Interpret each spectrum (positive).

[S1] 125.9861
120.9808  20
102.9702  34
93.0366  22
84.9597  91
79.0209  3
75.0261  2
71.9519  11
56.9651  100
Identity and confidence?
Reads as inorganic or metal-containing ion. (p = 0.80). Observed at 1.8 min.

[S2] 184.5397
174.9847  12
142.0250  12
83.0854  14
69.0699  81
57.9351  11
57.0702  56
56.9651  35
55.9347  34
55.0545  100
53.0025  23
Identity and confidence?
Unknown. Observed at 1.8 min.

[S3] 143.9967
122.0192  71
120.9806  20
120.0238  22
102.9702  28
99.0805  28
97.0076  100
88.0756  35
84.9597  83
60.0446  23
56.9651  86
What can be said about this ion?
Not annotated. Observed at 1.8 min.

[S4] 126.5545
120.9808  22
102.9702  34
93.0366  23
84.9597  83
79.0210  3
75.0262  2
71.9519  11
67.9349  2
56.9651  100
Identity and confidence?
Reads as inorganic or metal-containing ion. (p = 0.80). Observed at 1.8 min.

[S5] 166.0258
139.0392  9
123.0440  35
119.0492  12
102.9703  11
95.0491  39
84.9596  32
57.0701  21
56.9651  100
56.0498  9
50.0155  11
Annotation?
Low-mass fragments fit 57.0701 C4H9+, 56.0498 C3H6N+. Observed at 1.8 min.

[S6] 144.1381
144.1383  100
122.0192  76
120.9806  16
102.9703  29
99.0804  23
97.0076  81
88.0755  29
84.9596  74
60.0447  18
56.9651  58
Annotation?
Tentative composition C8H18NO+. The call may need more than this one scan. Some main peaks are unassigned, so the spectrum may be mixed. Observed at 1.8 min.

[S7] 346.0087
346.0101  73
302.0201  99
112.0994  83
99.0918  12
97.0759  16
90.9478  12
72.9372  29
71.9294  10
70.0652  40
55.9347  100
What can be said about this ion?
Likely iron adduct ion: FeC10H14N2O8+. (p = 0.52). Observed at 1.8 min.

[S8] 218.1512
218.1514  80 = C12H21NNaO+ (precursor)
161.0260  22
141.0004  34
105.0447  21
96.0524  34
95.0491  100 = C6H7O+
56.9650  26
53.0389  33 = C4H5+
51.0233  51 = C4H3+
50.0155  36 = C4H2+•
Best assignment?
C12H21NNaO+; most likely C12H21NO as [M+Na]+. No structure assigned. This ion alone may not settle the call. (p = 0.75). Observed at 1.8 min.

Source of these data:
Organism or sample type: Homo sapiens
Instrument: Q Exactive
Material: plasma
Clinical group: first episode psychosis
Dataset: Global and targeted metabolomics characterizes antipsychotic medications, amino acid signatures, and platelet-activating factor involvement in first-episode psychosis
